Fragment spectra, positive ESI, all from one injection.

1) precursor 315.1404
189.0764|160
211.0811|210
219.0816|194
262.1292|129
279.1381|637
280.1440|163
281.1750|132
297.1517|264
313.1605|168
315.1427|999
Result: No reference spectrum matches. No confident formula. Retention time: 2.7 min.

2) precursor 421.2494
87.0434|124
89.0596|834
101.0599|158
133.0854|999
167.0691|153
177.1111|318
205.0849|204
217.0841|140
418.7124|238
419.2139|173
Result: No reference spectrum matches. No confident formula. Low-mass fragments fit 133.0854 C6H13O3+, 101.0599 C5H9O2+, 89.0596 C4H9O2+, 87.0434 C4H7O2+. Retention time: 3.0 min.

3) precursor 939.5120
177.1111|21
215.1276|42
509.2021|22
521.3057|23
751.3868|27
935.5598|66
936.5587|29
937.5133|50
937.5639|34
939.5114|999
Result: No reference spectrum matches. No confident formula. Retention time: 4.5 min.

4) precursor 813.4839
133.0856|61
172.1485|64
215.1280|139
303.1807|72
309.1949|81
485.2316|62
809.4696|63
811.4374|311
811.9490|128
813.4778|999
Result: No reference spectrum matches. No confident formula. Low-mass fragments fit 133.0856 C6H13O3+. Retention time: 4.7 min.

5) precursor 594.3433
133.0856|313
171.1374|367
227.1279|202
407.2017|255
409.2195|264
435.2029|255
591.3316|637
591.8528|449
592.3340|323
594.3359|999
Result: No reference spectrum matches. No confident formula. Low-mass fragments fit 171.1374 C10H19O2+, 133.0856 C6H13O3+. Retention time: 4.8 min.

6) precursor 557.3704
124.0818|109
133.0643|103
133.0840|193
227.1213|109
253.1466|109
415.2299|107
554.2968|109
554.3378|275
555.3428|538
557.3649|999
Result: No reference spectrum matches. No confident formula. Retention time: 5.6 min.

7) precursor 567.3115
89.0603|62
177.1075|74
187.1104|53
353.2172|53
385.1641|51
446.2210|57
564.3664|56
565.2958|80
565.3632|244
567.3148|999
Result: Ion formula probably C28H48NaO10+. This ion alone may not settle the call. Retention time: 6.0 min.

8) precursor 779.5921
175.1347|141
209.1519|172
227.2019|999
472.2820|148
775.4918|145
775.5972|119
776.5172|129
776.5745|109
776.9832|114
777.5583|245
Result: Ion formula probably C42H83O12+. This ion alone may not settle the call. Retention time: 8.7 min.

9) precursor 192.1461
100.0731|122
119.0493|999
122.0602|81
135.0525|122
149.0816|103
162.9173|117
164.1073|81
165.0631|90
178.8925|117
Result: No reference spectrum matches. No confident formula. Retention time: 9.6 min.
